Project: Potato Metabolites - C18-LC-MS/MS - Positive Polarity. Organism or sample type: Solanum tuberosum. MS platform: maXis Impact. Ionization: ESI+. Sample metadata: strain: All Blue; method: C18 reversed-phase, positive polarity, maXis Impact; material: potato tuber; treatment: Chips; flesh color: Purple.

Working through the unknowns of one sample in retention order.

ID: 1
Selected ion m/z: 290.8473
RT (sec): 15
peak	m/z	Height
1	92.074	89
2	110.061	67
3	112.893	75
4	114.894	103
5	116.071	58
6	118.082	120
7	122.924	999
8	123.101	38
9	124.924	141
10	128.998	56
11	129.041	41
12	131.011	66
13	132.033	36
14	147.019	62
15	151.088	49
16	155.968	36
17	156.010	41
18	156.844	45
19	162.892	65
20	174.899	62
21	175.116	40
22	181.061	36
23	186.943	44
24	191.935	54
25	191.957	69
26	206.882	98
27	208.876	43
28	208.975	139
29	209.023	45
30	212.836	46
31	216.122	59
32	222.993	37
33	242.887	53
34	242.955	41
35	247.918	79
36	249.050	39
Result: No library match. No formula scored well.

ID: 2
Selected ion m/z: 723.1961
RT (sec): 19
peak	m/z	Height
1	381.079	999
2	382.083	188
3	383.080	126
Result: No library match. Ranked ion formulas (unconfirmed): C27H40NaO21+ (95% of fragment height).

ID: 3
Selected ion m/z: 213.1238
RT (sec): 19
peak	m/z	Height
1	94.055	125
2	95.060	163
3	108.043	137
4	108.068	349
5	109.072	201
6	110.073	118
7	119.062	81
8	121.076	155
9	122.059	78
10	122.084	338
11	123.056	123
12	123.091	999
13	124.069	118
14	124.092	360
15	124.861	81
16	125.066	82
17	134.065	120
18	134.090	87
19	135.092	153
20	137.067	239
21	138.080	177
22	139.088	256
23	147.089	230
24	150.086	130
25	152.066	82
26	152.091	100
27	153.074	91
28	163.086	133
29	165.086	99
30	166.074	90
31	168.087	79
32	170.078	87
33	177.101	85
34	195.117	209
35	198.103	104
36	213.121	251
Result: Best ion formula, uncertain: C10H17N2O3+. Estimated probability 0.86.
Assigned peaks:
m/z 213.121 C10H17N2O3+ (precursor)
m/z 163.086 C9H11N2O+ (CH6O2 lost)
m/z 135.092 C8H11N2+ (C2H6O3 lost)
m/z 123.091 C7H11N2+ (C3H6O3 lost)
m/z 123.056 C6H7N2O+ (C4H10O2 lost)
m/z 122.084 C7H10N2+•
m/z 121.076 C7H9N2+ (C3H8O3 lost)
m/z 108.068 C6H8N2+•
m/z 95.060 C5H7N2+

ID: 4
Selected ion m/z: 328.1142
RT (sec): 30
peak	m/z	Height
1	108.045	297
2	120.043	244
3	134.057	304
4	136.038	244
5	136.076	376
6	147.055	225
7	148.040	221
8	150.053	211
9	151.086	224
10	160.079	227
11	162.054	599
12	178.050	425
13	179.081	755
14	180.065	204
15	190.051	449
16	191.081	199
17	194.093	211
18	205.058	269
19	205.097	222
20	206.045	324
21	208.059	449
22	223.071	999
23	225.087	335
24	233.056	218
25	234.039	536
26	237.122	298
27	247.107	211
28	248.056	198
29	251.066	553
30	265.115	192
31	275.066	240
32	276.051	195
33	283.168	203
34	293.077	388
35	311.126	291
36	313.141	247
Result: C13H18N3O7+; most likely C13H17N3O7 as [M+H]+. No structure assigned. Estimated probability 0.88.
Assigned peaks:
m/z 293.077 C13H13N2O6+ (H2O + NH3 lost)
m/z 275.066 C13H11N2O5+ (2 H2O + NH3 lost)
m/z 251.066 C11H11N2O5+ (C2H7NO2 lost)
m/z 248.056 C12H10NO5+ (CH8N2O2 lost)
m/z 237.122 C12H17N2O3+ (CHNO4 lost)
m/z 234.039 C11H8NO5+ (C2H10N2O2 lost)
m/z 233.056 C11H9N2O4+ (C2H9NO3 lost)
m/z 225.087 C10H13N2O4+
m/z 223.071 C10H11N2O4+
m/z 208.059 C10H10NO4+
m/z 206.045 C10H8NO4+
m/z 205.097 C11H13N2O2+
m/z 194.093 C9H12N3O2+
m/z 191.081 C10H11N2O2+
m/z 190.051 C10H8NO3+
m/z 180.065 C9H10NO3+
m/z 179.081 C9H11N2O2+
m/z 178.050 C9H8NO3+
m/z 162.054 C9H8NO2+
m/z 151.086 C8H11N2O+
m/z 148.040 C8H6NO2+
m/z 147.055 C8H7N2O+
m/z 136.076 C8H10NO+
m/z 120.043 C7H6NO+
m/z 108.045 C6H6NO+

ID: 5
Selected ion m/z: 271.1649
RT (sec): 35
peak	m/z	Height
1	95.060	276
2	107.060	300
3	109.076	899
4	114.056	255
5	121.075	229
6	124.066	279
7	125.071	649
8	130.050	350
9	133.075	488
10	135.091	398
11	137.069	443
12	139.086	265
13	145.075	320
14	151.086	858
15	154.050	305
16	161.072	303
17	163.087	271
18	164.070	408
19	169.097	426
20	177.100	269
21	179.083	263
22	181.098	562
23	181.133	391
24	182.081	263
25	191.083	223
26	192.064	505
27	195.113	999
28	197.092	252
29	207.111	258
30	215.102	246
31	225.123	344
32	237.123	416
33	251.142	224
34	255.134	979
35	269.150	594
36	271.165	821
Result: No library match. Ranked ion formulas (unconfirmed): C13H23N2O4+ (87% of fragment height). Mass differences fit C2H6O to 225.123, C4H8 to 215.102. Small ions: 130.050 C5H8NO3+, 114.056 C5H8NO2+, 109.076 C6H9N2+, 107.060 C6H7N2+.

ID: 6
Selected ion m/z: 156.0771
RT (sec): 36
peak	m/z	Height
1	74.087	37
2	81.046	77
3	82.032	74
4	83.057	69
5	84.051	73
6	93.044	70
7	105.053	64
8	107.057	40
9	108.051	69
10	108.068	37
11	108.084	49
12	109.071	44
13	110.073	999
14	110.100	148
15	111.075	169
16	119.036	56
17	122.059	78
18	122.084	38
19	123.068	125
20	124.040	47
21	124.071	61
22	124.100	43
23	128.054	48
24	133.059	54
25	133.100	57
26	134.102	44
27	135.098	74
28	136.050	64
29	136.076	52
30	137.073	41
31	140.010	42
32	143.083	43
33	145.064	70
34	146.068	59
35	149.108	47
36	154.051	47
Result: C6H10N3O2+; most likely C6H9N3O2 as [M+H]+. No structure assigned.

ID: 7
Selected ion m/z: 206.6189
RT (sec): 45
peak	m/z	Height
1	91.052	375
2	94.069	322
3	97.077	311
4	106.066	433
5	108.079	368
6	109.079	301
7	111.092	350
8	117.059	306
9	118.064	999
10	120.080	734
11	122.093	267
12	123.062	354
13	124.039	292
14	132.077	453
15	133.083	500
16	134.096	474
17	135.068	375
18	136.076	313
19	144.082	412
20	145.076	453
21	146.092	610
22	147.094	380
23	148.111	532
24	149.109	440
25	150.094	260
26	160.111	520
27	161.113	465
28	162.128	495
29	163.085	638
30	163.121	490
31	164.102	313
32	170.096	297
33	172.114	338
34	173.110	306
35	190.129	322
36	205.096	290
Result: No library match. No formula scored well.

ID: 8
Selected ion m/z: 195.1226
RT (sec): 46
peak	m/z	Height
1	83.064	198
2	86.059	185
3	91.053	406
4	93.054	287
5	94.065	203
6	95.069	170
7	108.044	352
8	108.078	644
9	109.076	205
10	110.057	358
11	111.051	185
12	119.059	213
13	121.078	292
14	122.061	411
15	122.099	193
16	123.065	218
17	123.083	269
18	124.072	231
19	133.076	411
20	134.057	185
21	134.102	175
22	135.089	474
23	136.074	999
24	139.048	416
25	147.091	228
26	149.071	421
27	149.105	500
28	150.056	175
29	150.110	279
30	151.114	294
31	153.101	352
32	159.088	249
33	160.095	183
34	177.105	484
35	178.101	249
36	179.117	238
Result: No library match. No formula scored well. Small ions: 147.091 C9H11N2+, 133.076 C8H9N2+, 109.076 C6H9N2+, 94.065 C6H8N+, 93.054 C3H9O3+, 86.059 C4H8NO+.

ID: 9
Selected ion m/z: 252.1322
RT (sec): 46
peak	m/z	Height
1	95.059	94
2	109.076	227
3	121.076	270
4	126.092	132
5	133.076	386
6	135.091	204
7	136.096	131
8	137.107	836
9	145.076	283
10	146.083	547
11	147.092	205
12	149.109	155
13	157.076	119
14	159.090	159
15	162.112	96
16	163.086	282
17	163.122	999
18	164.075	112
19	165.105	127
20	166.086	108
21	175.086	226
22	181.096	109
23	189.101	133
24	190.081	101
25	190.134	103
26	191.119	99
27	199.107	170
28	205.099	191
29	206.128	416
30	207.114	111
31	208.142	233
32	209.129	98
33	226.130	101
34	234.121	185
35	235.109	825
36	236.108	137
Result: C12H18N3O3+; most likely C12H17N3O3 as [M+H]+. No structure assigned. Estimated probability 0.80.
Assigned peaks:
m/z 235.109 C12H15N2O3+ (NH3 lost)
m/z 226.130 C11H18N2O3+•
m/z 209.129 C11H17N2O2+ (HNCO lost)
m/z 206.128 C11H16N3O+ (CH2O2 lost)
m/z 199.107 C9H15N2O3+ (C3H3N lost)
m/z 191.119 C11H15N2O+ (CH3NO2 lost)
m/z 190.134 C11H16N3+ (CH2O3 lost)
m/z 189.101 C11H13N2O+ (CH5NO2 lost)
m/z 181.096 C9H13N2O2+ (C3H5NO lost)
m/z 175.086 C10H11N2O+ (C2H7NO2 lost)
m/z 166.086 C9H12NO2+ (C3H6N2O lost)
m/z 163.122 C10H15N2+ (C2H3NO3 lost)
m/z 163.086 C9H11N2O+ (C3H7NO2 lost)
m/z 157.076 C10H9N2+ (C2H9NO3 lost)
m/z 147.092 C9H11N2+
m/z 146.083 C9H10N2+•
m/z 145.076 C9H9N2+
m/z 137.107 C8H13N2+
m/z 136.096 C5H14NO3+
m/z 135.091 C8H11N2+
m/z 133.076 C8H9N2+
m/z 126.092 C7H12NO+
m/z 121.076 C7H9N2+
m/z 109.076 C6H9N2+

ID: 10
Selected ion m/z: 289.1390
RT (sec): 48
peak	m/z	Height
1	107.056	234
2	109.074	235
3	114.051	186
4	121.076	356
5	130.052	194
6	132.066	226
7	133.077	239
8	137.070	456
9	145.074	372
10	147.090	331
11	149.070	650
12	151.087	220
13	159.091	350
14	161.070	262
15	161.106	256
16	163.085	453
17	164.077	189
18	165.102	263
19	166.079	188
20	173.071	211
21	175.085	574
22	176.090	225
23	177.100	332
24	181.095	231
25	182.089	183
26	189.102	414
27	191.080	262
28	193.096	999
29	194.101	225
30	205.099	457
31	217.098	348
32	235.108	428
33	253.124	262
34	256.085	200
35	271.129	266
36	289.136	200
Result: C12H21N2O6+; most likely C12H20N2O6 as [M+H]+. No structure assigned. Likely class: Diazines. Estimated probability 0.99.
Assigned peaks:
m/z 289.136 C12H21N2O6+ (precursor)
m/z 271.129 C12H19N2O5+ (H2O lost)
m/z 235.108 C12H15N2O3+ (3 H2O lost)
m/z 217.098 C12H13N2O2+ (H8O4 lost)
m/z 193.096 C10H13N2O2+ (C2H8O4 lost)
m/z 191.080 C10H11N2O2+ (C2H10O4 lost)
m/z 189.102 C11H13N2O+
m/z 175.085 C10H11N2O+
m/z 173.071 C10H9N2O+
m/z 165.102 C9H13N2O+
m/z 161.106 C10H13N2+
m/z 161.070 C9H9N2O+
m/z 159.091 C10H11N2+
m/z 151.087 C8H11N2O+
m/z 149.070 C8H9N2O+
m/z 147.090 C9H11N2+
m/z 137.070 C7H9N2O+
m/z 133.077 C8H9N2+
m/z 132.066 C5H10NO3+
m/z 130.052 C8H6N2+•
m/z 121.076 C7H9N2+
Ranked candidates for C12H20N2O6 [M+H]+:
1-[5-(3,4-dihydroxybutyl)pyrazin-2-yl]butane-1,2,3,4-tetrol, OCC(O)CCc1cnc(C(O)C(O)C(O)CO)cn1 9%
4-[6-(2,3,4-trihydroxybutyl)pyrazin-2-yl]butane-1,2,3-triol, OCC(O)C(O)Cc1cncc(CC(O)C(O)CO)n1 7%
OCC(O)CC(O)c1cnc(CC(O)C(O)CO)cn1 4%
4-[5-(2,3,4-trihydroxybutyl)pyrazin-2-yl]butane-1,2,3-triol, OCC(O)C(O)Cc1cnc(CC(O)C(O)CO)cn1 (in silico) 4%
none of these 76%

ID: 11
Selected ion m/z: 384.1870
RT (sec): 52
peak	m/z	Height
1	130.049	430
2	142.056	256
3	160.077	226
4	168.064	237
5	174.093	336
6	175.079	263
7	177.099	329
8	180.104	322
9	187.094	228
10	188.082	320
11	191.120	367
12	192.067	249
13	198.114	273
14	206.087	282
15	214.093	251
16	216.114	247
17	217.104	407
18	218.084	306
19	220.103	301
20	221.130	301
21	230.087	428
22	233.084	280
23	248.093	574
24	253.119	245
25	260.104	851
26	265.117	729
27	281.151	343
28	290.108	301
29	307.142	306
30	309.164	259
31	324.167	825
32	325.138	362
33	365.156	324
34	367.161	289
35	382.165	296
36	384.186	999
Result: C16H26N5O6+; most likely C16H25N5O6 as [M+H]+. No structure assigned. This scan alone may not settle the call. Estimated probability 0.80.
Assigned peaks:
m/z 384.186 C16H26N5O6+ (precursor)
m/z 367.161 C16H23N4O6+ (NH3 lost)
m/z 324.167 C14H22N5O4+ (C2H4O2 lost)
m/z 290.108 C9H16N5O6+ (C7H10 lost)
m/z 281.151 C14H21N2O4+
m/z 260.104 C13H14N3O3+
m/z 253.119 C12H17N2O4+
m/z 248.093 C13H14NO4+
m/z 230.087 C7H12N5O4+
m/z 220.103 C6H14N5O4+
m/z 218.084 C15H10N2+•
m/z 216.114 C12H14N3O+
m/z 214.093 C7H12N5O3+
m/z 206.087 C5H12N5O4+
m/z 198.114 C10H16NO3+
m/z 192.067 C10H10NO3+
m/z 188.082 C10H10N3O+
m/z 177.099 C5H13N4O3+
m/z 168.064 C8H10NO3+
m/z 130.049 C5H8NO3+

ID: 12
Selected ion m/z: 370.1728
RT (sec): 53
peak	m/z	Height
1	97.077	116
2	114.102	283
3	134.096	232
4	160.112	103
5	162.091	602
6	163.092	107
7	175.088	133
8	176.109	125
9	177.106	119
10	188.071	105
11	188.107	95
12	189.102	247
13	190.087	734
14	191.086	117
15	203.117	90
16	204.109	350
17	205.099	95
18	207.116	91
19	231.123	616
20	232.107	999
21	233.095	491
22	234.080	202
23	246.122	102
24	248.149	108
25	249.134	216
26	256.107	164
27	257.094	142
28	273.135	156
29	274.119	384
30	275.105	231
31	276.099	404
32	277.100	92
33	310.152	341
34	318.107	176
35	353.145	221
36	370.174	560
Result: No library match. No formula scored well. Mass differences fit NH3 to 353.145, C2H4O2 to 310.152. Small ions: 160.112 C11H14N+, 97.077 C5H9N2+.

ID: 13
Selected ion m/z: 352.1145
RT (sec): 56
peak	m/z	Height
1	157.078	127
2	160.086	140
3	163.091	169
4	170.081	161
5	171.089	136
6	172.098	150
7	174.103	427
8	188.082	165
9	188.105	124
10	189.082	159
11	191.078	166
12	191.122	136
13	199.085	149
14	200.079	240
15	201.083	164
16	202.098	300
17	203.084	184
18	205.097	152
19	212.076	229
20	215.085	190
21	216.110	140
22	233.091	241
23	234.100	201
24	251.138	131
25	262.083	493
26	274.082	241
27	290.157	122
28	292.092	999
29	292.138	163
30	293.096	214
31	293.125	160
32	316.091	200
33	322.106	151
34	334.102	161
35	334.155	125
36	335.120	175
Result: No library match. Ranked ion formulas (unconfirmed): C16H19FN3O3S+ (92% of fragment height). The first would be C16H18FN3O3S as [M+H]+. Under C16H19FN3O3S+: peaks explained: 334.102 C16H17FN3O2S+, 316.091 C16H15FN3OS+, 292.092 C14H15FN3OS+, 233.091 C12H13N2O3+, 201.083 C12H10FN2+, 199.085 C12H11N2O+, 189.082 C11H10FN2+, 172.098 C8H14NO3+, 170.081 C8H12NO3+, 163.091 C11H12F+. Mass differences fit H2O to 334.102, C2H4O2 to 292.092.

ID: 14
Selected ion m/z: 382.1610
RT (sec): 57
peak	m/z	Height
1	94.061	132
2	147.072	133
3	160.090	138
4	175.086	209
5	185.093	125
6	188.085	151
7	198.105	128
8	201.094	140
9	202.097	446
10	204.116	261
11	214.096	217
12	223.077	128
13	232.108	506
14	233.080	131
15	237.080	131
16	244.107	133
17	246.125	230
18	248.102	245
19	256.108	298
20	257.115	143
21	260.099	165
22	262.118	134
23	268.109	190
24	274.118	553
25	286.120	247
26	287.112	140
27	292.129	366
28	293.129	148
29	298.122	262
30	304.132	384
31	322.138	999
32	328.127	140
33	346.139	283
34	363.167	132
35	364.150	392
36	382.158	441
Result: Best ion formula, uncertain: C17H24N3O7+. Estimated probability 0.63.
Assigned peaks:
m/z 382.158 C17H24N3O7+ (precursor)
m/z 364.150 C17H22N3O6+ (H2O lost)
m/z 346.139 C17H20N3O5+ (2 H2O lost)
m/z 322.138 C15H20N3O5+ (C2H4O2 lost)
m/z 292.129 C14H18N3O4+ (C3H6O3 lost)
m/z 287.112 C13H19O7+ (C4H5N3 lost)
m/z 286.120 C15H16N3O3+ (C2H8O4 lost)
m/z 274.118 C14H16N3O3+
m/z 268.109 C15H14N3O2+
m/z 262.118 C13H16N3O3+
m/z 260.099 C10H16N2O6+•
m/z 256.108 C14H14N3O2+
m/z 248.102 C12H14N3O3+
m/z 244.107 C13H14N3O2+
m/z 237.080 C15H11NO2+•
m/z 233.080 C13H13O4+
m/z 232.108 C12H14N3O2+
m/z 214.096 C12H12N3O+
m/z 204.116 C13H16O2+•
m/z 202.097 C11H12N3O+
m/z 198.105 C14H14O+•
m/z 185.093 C8H13N2O3+
m/z 175.086 C10H11N2O+

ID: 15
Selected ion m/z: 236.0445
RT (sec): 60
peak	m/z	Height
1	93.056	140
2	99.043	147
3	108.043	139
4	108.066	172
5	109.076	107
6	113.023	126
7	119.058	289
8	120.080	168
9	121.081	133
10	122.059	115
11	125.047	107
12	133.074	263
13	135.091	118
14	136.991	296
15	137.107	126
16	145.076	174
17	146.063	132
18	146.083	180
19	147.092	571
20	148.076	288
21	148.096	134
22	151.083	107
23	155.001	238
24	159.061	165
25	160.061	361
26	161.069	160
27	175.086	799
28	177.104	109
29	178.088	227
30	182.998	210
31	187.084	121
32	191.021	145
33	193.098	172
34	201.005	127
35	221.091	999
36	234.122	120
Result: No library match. No formula scored well. Small ions: 108.066 C3H10NO3+.

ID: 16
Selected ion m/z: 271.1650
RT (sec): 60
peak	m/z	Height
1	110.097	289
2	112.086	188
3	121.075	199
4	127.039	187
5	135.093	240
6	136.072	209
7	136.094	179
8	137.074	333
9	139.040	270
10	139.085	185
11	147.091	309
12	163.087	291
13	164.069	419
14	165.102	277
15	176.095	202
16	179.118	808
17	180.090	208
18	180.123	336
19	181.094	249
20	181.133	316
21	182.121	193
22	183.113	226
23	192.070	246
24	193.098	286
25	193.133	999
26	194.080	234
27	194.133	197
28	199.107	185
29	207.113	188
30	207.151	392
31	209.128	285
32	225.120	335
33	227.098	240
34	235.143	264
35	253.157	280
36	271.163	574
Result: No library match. No formula scored well. Mass differences fit 2 H2O to 235.143. Small ions: 110.097 C7H12N+.
